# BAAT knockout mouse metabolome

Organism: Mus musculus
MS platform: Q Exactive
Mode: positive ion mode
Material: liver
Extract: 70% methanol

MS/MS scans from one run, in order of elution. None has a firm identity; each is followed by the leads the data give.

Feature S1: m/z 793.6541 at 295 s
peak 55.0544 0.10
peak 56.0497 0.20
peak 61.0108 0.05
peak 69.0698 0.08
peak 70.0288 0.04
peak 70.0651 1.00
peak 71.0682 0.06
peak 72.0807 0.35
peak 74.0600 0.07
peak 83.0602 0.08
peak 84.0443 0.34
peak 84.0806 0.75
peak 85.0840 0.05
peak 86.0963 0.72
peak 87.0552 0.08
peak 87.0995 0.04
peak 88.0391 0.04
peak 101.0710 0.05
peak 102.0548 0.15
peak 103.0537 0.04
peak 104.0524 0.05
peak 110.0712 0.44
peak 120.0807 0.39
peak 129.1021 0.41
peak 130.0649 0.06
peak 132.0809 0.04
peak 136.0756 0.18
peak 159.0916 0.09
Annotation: Small ions: 159.0916 C10H11N2+, 130.0649 C9H8N+, 110.0712 C5H8N3+, 102.0548 C4H8NO2+, 87.0552 C3H7N2O+, 86.0963 C5H12N+, 84.0806 C5H10N+, 84.0443 C4H6NO+, 83.0602 C4H7N2+, 74.0600 C3H8NO+, 72.0807 C4H10N+, 70.0651 C4H8N+, 69.0698 C5H9+, 56.0497 C3H6N+, 55.0544 C4H7+. Possible markers: 110.0712 (histidine immonium), 86.0963 (leucine or isoleucine immonium), 84.0806 (lysine or pipecolate immonium). Formula: undetermined. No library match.

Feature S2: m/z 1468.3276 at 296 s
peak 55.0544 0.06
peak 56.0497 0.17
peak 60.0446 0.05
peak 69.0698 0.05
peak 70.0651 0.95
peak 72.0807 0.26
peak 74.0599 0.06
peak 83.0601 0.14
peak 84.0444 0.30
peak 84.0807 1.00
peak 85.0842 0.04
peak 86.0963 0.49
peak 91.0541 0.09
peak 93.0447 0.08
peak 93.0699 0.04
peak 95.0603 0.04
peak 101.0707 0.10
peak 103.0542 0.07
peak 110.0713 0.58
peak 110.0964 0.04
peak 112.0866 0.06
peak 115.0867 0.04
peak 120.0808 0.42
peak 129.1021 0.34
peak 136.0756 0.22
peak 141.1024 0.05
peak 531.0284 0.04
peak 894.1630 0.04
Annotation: Small ions: 141.1024 C7H13N2O+, 112.0866 C5H10N3+, 110.0713 C5H8N3+, 103.0542 C8H7+, 101.0707 C4H9N2O+, 93.0447 C5H5N2+, 91.0541 C7H7+, 86.0963 C5H12N+, 84.0807 C5H10N+, 84.0444 C4H6NO+, 83.0601 C4H7N2+, 74.0599 C3H8NO+, 72.0807 C4H10N+, 70.0651 C4H8N+, 60.0446 C2H6NO+, 56.0497 C3H6N+, 55.0544 C4H7+. Possible markers: 110.0713 (histidine immonium), 86.0963 (leucine or isoleucine immonium), 84.0807 (lysine or pipecolate immonium). Formula: undetermined. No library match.

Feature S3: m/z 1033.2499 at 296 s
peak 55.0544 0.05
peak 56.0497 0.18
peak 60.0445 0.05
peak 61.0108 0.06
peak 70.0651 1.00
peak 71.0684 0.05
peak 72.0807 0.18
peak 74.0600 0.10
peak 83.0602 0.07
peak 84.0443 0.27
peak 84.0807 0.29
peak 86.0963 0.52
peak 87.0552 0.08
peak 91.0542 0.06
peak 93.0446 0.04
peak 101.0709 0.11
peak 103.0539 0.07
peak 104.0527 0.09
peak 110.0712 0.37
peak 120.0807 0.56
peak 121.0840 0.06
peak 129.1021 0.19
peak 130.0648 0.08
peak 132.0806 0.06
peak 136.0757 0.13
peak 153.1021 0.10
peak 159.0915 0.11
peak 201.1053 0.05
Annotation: Small ions: 159.0915 C10H11N2+, 153.1021 C8H13N2O+, 132.0806 C9H10N+, 130.0648 C9H8N+, 110.0712 C5H8N3+, 103.0539 C8H7+, 101.0709 C4H9N2O+, 91.0542 C7H7+, 87.0552 C3H7N2O+, 86.0963 C5H12N+, 84.0807 C5H10N+, 84.0443 C4H6NO+, 83.0602 C4H7N2+, 74.0600 C3H8NO+, 72.0807 C4H10N+, 70.0651 C4H8N+, 60.0445 C2H6NO+, 56.0497 C3H6N+. Possible markers: 110.0712 (histidine immonium), 86.0963 (leucine or isoleucine immonium), 84.0807 (lysine or pipecolate immonium). Formula: undetermined. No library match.

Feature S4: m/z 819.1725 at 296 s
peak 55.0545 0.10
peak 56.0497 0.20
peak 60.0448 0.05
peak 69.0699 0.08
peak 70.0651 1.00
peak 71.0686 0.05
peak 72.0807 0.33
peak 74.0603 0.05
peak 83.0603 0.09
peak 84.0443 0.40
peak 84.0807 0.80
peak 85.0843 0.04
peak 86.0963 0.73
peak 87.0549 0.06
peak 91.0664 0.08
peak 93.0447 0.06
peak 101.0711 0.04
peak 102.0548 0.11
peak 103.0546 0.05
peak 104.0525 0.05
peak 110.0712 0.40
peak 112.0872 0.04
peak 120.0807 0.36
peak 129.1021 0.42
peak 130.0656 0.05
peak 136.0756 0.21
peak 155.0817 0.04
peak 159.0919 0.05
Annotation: Small ions: 110.0712 C5H8N3+, 103.0546 C8H7+, 102.0548 C4H8NO2+, 93.0447 C5H5N2+, 87.0549 C3H7N2O+, 86.0963 C5H12N+, 84.0807 C5H10N+, 84.0443 C4H6NO+, 83.0603 C4H7N2+, 72.0807 C4H10N+, 70.0651 C4H8N+, 69.0699 C5H9+, 56.0497 C3H6N+, 55.0545 C4H7+. Possible markers: 110.0712 (histidine immonium), 86.0963 (leucine or isoleucine immonium), 84.0807 (lysine or pipecolate immonium). Formula: undetermined. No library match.

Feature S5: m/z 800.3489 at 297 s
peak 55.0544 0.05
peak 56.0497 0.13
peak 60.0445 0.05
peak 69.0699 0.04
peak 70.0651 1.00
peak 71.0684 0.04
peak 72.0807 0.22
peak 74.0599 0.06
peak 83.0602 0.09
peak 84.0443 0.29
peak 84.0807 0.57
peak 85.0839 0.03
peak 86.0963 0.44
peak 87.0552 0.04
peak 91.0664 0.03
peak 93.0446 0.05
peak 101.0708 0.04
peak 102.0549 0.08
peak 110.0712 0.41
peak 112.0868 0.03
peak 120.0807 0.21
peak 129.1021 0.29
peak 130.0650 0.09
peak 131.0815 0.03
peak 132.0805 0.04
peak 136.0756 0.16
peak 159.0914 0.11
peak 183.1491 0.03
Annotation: Small ions: 159.0914 C10H11N2+, 130.0650 C9H8N+, 110.0712 C5H8N3+, 102.0549 C4H8NO2+, 86.0963 C5H12N+, 84.0807 C5H10N+, 84.0443 C4H6NO+, 83.0602 C4H7N2+, 74.0599 C3H8NO+, 72.0807 C4H10N+, 70.0651 C4H8N+, 56.0497 C3H6N+, 55.0544 C4H7+. Possible markers: 110.0712 (histidine immonium), 86.0963 (leucine or isoleucine immonium), 84.0807 (lysine or pipecolate immonium). Formula: undetermined. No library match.

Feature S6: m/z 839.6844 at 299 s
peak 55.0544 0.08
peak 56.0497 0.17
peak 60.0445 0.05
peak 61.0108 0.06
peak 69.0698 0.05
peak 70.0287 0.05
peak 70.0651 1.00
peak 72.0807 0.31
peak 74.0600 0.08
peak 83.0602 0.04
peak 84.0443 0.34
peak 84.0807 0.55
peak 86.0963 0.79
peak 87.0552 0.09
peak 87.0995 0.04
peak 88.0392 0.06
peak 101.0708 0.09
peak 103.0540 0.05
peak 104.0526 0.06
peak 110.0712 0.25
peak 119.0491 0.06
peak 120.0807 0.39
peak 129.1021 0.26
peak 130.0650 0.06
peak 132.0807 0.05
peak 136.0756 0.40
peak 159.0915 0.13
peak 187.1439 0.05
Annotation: Small ions: 159.0915 C10H11N2+, 132.0807 C9H10N+, 130.0650 C9H8N+, 110.0712 C5H8N3+, 101.0708 C4H9N2O+, 88.0392 C3H6NO2+, 87.0552 C3H7N2O+, 86.0963 C5H12N+, 84.0807 C5H10N+, 84.0443 C4H6NO+, 74.0600 C3H8NO+, 72.0807 C4H10N+, 70.0651 C4H8N+, 70.0287 C3H4NO+, 69.0698 C5H9+, 56.0497 C3H6N+, 55.0544 C4H7+. Possible markers: 110.0712 (histidine immonium), 86.0963 (leucine or isoleucine immonium), 84.0807 (lysine or pipecolate immonium). Formula: undetermined. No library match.

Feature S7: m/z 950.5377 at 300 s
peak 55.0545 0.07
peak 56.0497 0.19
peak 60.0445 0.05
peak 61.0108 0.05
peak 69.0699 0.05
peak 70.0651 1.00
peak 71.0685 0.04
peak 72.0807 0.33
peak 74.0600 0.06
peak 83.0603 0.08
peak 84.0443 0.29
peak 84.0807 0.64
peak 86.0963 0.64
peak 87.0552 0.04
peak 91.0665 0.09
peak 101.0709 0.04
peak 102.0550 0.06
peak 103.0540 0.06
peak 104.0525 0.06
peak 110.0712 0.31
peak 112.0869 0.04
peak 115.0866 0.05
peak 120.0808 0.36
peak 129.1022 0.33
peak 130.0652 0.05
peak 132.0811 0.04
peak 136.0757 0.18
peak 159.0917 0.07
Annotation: Small ions: 159.0917 C10H11N2+, 130.0652 C9H8N+, 110.0712 C5H8N3+, 103.0540 C8H7+, 102.0550 C4H8NO2+, 86.0963 C5H12N+, 84.0807 C5H10N+, 84.0443 C4H6NO+, 83.0603 C4H7N2+, 74.0600 C3H8NO+, 72.0807 C4H10N+, 70.0651 C4H8N+, 69.0699 C5H9+, 56.0497 C3H6N+, 55.0545 C4H7+. Possible markers: 110.0712 (histidine immonium), 86.0963 (leucine or isoleucine immonium), 84.0807 (lysine or pipecolate immonium). Formula: undetermined. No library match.

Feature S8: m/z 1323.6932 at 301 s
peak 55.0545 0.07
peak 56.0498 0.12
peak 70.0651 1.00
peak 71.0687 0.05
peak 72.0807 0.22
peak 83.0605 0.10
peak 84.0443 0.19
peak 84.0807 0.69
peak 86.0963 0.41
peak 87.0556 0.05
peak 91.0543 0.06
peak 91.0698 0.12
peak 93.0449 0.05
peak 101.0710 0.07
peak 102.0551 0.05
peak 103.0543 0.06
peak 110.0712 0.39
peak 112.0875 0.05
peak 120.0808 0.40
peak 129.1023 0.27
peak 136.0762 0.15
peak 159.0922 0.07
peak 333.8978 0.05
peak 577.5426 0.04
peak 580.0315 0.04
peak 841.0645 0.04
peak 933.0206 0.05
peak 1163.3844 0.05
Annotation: Small ions: 110.0712 C5H8N3+, 103.0543 C8H7+, 102.0551 C4H8NO2+, 101.0710 C4H9N2O+, 93.0449 C5H5N2+, 91.0543 C7H7+, 86.0963 C5H12N+, 84.0807 C5H10N+, 84.0443 C4H6NO+, 83.0605 C4H7N2+, 72.0807 C4H10N+, 70.0651 C4H8N+, 56.0498 C3H6N+, 55.0545 C4H7+. Possible markers: 110.0712 (histidine immonium), 86.0963 (leucine or isoleucine immonium), 84.0807 (lysine or pipecolate immonium). Formula: undetermined. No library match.

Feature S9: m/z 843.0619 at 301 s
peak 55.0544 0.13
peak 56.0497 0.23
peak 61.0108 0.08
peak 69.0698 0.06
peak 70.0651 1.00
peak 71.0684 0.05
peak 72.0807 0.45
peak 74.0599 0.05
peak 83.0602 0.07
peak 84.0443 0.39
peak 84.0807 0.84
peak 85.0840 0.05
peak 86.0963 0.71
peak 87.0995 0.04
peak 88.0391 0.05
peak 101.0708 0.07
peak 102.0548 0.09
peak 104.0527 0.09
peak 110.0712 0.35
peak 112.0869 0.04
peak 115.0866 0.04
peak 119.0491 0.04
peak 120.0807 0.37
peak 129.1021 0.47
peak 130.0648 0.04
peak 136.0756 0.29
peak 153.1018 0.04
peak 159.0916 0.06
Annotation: Small ions: 159.0916 C10H11N2+, 110.0712 C5H8N3+, 102.0548 C4H8NO2+, 101.0708 C4H9N2O+, 86.0963 C5H12N+, 84.0807 C5H10N+, 84.0443 C4H6NO+, 83.0602 C4H7N2+, 72.0807 C4H10N+, 70.0651 C4H8N+, 69.0698 C5H9+, 56.0497 C3H6N+, 55.0544 C4H7+. Possible markers: 110.0712 (histidine immonium), 86.0963 (leucine or isoleucine immonium), 84.0807 (lysine or pipecolate immonium). Formula: undetermined. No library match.

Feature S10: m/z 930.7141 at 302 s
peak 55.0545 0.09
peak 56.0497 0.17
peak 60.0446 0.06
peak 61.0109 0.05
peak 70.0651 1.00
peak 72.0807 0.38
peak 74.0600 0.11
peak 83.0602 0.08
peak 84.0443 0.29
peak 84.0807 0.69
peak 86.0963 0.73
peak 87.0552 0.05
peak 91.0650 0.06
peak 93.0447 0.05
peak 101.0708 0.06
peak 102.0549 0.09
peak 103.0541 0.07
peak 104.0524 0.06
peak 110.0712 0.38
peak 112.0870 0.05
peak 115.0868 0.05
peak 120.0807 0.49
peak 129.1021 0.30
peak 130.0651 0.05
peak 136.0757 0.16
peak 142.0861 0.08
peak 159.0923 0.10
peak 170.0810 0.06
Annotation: Small ions: 170.0810 C8H12NO3+, 142.0861 C7H12NO2+, 130.0651 C9H8N+, 115.0868 C5H11N2O+, 110.0712 C5H8N3+, 103.0541 C8H7+, 102.0549 C4H8NO2+, 101.0708 C4H9N2O+, 93.0447 C5H5N2+, 86.0963 C5H12N+, 84.0807 C5H10N+, 84.0443 C4H6NO+, 83.0602 C4H7N2+, 74.0600 C3H8NO+, 72.0807 C4H10N+, 70.0651 C4H8N+, 60.0446 C2H6NO+, 56.0497 C3H6N+, 55.0545 C4H7+. Possible markers: 110.0712 (histidine immonium), 86.0963 (leucine or isoleucine immonium), 84.0807 (lysine or pipecolate immonium). Formula: undetermined. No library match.

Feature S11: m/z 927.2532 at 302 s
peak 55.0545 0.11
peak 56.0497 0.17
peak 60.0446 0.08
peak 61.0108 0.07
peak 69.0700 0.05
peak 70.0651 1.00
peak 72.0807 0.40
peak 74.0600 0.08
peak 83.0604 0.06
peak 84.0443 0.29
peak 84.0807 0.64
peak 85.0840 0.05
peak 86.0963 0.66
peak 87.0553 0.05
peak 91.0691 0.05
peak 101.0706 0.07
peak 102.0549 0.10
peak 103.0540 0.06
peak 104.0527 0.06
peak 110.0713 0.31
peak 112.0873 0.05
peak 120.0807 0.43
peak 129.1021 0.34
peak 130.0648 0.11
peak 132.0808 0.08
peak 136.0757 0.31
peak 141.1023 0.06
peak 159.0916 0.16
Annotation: Small ions: 159.0916 C10H11N2+, 141.1023 C7H13N2O+, 132.0808 C9H10N+, 130.0648 C9H8N+, 110.0713 C5H8N3+, 103.0540 C8H7+, 102.0549 C4H8NO2+, 101.0706 C4H9N2O+, 87.0553 C3H7N2O+, 86.0963 C5H12N+, 84.0807 C5H10N+, 84.0443 C4H6NO+, 83.0604 C4H7N2+, 74.0600 C3H8NO+, 72.0807 C4H10N+, 70.0651 C4H8N+, 69.0700 C5H9+, 60.0446 C2H6NO+, 56.0497 C3H6N+, 55.0545 C4H7+. Possible markers: 159.0916 (tryptophan immonium), 110.0713 (histidine immonium), 86.0963 (leucine or isoleucine immonium). Formula: undetermined. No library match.

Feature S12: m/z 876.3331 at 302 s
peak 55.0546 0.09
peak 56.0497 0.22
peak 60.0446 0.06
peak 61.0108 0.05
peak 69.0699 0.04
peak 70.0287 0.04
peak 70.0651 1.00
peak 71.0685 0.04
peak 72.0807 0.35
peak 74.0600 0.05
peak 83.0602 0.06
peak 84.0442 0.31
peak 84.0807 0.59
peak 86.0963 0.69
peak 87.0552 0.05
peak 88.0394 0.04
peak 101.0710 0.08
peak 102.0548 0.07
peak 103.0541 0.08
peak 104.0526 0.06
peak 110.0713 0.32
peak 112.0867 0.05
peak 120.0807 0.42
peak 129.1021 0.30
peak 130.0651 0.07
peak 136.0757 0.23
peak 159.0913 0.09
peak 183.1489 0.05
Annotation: Small ions: 159.0913 C10H11N2+, 130.0651 C9H8N+, 112.0867 C5H10N3+, 110.0713 C5H8N3+, 103.0541 C8H7+, 102.0548 C4H8NO2+, 101.0710 C4H9N2O+, 86.0963 C5H12N+, 84.0807 C5H10N+, 84.0442 C4H6NO+, 83.0602 C4H7N2+, 74.0600 C3H8NO+, 72.0807 C4H10N+, 70.0651 C4H8N+, 60.0446 C2H6NO+, 56.0497 C3H6N+, 55.0546 C4H7+. Possible markers: 110.0713 (histidine immonium), 86.0963 (leucine or isoleucine immonium), 84.0807 (lysine or pipecolate immonium). Formula: undetermined. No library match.

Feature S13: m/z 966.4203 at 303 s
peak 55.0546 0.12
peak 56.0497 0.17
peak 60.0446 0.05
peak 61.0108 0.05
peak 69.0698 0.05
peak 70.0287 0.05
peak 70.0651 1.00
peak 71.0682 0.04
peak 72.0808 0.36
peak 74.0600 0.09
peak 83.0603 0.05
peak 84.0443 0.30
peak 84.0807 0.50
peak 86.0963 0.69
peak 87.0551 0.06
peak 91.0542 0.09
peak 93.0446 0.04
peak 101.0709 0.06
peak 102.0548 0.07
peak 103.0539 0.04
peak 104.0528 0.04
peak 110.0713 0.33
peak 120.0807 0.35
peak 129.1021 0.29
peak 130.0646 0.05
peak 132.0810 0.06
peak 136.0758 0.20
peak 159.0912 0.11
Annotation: Small ions: 159.0912 C10H11N2+, 132.0810 C9H10N+, 110.0713 C5H8N3+, 102.0548 C4H8NO2+, 101.0709 C4H9N2O+, 91.0542 C7H7+, 87.0551 C3H7N2O+, 86.0963 C5H12N+, 84.0807 C5H10N+, 84.0443 C4H6NO+, 83.0603 C4H7N2+, 74.0600 C3H8NO+, 72.0808 C4H10N+, 70.0651 C4H8N+, 70.0287 C3H4NO+, 69.0698 C5H9+, 56.0497 C3H6N+, 55.0546 C4H7+. Possible markers: 110.0713 (histidine immonium), 86.0963 (leucine or isoleucine immonium), 84.0807 (lysine or pipecolate immonium). Formula: undetermined. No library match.

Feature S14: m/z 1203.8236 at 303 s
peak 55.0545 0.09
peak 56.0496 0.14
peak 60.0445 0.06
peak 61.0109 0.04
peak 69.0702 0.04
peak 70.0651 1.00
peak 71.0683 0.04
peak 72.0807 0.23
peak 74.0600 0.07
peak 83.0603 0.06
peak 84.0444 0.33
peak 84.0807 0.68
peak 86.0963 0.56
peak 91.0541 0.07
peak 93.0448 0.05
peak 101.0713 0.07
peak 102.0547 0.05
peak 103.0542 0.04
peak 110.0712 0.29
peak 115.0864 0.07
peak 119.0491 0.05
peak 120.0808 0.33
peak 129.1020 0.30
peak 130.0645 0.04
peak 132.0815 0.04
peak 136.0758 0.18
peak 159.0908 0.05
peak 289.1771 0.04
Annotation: Small ions: 115.0864 C5H11N2O+, 110.0712 C5H8N3+, 101.0713 C4H9N2O+, 91.0541 C7H7+, 86.0963 C5H12N+, 84.0807 C5H10N+, 84.0444 C4H6NO+, 83.0603 C4H7N2+, 74.0600 C3H8NO+, 72.0807 C4H10N+, 70.0651 C4H8N+, 60.0445 C2H6NO+, 56.0496 C3H6N+, 55.0545 C4H7+. Possible markers: 110.0712 (histidine immonium), 86.0963 (leucine or isoleucine immonium), 84.0807 (lysine or pipecolate immonium). Formula: undetermined. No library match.

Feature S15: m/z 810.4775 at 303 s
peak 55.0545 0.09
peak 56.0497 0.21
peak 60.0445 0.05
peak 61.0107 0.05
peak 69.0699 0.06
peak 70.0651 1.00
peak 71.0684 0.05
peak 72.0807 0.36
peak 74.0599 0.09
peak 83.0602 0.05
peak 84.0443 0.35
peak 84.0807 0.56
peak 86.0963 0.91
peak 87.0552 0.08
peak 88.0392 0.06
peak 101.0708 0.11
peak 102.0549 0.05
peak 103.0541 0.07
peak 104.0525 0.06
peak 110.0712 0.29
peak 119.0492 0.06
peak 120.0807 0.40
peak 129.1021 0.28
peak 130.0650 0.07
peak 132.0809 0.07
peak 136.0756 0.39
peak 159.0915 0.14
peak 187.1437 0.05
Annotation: Small ions: 159.0915 C10H11N2+, 132.0809 C9H10N+, 130.0650 C9H8N+, 110.0712 C5H8N3+, 103.0541 C8H7+, 101.0708 C4H9N2O+, 88.0392 C3H6NO2+, 87.0552 C3H7N2O+, 86.0963 C5H12N+, 84.0807 C5H10N+, 84.0443 C4H6NO+, 83.0602 C4H7N2+, 74.0599 C3H8NO+, 72.0807 C4H10N+, 70.0651 C4H8N+, 69.0699 C5H9+, 56.0497 C3H6N+, 55.0545 C4H7+. Possible markers: 110.0712 (histidine immonium), 86.0963 (leucine or isoleucine immonium), 84.0807 (lysine or pipecolate immonium). Formula: undetermined. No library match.

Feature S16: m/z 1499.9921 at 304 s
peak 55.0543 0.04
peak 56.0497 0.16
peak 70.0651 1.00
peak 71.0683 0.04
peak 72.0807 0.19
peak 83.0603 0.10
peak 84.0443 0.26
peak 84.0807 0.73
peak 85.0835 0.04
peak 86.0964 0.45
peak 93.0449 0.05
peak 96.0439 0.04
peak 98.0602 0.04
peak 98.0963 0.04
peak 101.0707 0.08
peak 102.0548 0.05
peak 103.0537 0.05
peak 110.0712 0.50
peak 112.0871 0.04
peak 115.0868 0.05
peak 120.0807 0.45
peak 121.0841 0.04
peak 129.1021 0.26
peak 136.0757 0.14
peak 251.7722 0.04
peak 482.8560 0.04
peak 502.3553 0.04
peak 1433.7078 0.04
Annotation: Small ions: 110.0712 C5H8N3+, 102.0548 C4H8NO2+, 101.0707 C4H9N2O+, 86.0964 C5H12N+, 84.0807 C5H10N+, 84.0443 C4H6NO+, 83.0603 C4H7N2+, 72.0807 C4H10N+, 70.0651 C4H8N+, 56.0497 C3H6N+. Possible markers: 110.0712 (histidine immonium), 86.0964 (leucine or isoleucine immonium), 84.0807 (lysine or pipecolate immonium). Formula: undetermined. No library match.

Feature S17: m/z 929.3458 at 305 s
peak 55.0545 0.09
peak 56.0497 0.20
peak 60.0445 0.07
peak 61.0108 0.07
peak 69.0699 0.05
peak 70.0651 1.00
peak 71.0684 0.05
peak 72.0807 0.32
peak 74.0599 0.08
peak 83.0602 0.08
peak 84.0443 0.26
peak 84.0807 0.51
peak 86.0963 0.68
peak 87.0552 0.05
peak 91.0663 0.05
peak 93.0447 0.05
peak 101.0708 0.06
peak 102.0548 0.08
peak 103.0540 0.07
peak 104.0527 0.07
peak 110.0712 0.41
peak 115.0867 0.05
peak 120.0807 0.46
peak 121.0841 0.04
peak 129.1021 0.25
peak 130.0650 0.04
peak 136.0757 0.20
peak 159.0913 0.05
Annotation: Small ions: 159.0913 C10H11N2+, 110.0712 C5H8N3+, 103.0540 C8H7+, 102.0548 C4H8NO2+, 101.0708 C4H9N2O+, 87.0552 C3H7N2O+, 86.0963 C5H12N+, 84.0807 C5H10N+, 84.0443 C4H6NO+, 83.0602 C4H7N2+, 74.0599 C3H8NO+, 72.0807 C4H10N+, 70.0651 C4H8N+, 69.0699 C5H9+, 60.0445 C2H6NO+, 56.0497 C3H6N+, 55.0545 C4H7+. Possible markers: 110.0712 (histidine immonium), 86.0963 (leucine or isoleucine immonium), 84.0807 (lysine or pipecolate immonium). Formula: undetermined. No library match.

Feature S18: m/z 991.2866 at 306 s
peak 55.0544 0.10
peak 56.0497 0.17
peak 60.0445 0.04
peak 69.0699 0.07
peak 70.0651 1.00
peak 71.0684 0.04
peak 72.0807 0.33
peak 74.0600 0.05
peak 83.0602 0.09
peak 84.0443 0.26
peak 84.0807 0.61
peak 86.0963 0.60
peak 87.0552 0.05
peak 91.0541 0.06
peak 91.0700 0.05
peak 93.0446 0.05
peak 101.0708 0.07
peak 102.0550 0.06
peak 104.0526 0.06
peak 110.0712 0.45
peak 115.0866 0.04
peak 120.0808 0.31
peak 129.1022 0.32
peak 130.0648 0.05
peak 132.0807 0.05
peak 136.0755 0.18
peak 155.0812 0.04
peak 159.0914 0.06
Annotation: Small ions: 159.0914 C10H11N2+, 132.0807 C9H10N+, 130.0648 C9H8N+, 110.0712 C5H8N3+, 102.0550 C4H8NO2+, 101.0708 C4H9N2O+, 91.0541 C7H7+, 86.0963 C5H12N+, 84.0807 C5H10N+, 84.0443 C4H6NO+, 83.0602 C4H7N2+, 72.0807 C4H10N+, 70.0651 C4H8N+, 69.0699 C5H9+, 56.0497 C3H6N+, 55.0544 C4H7+. Possible markers: 110.0712 (histidine immonium), 86.0963 (leucine or isoleucine immonium), 84.0807 (lysine or pipecolate immonium). Formula: undetermined. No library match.

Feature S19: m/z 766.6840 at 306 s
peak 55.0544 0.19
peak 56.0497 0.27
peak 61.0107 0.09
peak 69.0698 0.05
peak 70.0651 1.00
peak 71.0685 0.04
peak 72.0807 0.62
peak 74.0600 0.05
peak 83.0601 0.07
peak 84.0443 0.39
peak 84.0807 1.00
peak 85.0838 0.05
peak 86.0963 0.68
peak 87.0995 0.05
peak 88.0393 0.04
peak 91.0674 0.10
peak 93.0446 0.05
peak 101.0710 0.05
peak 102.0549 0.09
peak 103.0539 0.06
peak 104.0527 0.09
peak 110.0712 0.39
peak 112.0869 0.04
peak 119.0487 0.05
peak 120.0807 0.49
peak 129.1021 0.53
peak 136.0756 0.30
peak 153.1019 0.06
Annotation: Small ions: 153.1019 C8H13N2O+, 110.0712 C5H8N3+, 103.0539 C8H7+, 102.0549 C4H8NO2+, 101.0710 C4H9N2O+, 86.0963 C5H12N+, 84.0807 C5H10N+, 84.0443 C4H6NO+, 83.0601 C4H7N2+, 74.0600 C3H8NO+, 72.0807 C4H10N+, 70.0651 C4H8N+, 56.0497 C3H6N+, 55.0544 C4H7+. Possible markers: 110.0712 (histidine immonium), 86.0963 (leucine or isoleucine immonium), 84.0807 (lysine or pipecolate immonium). Formula: undetermined. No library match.
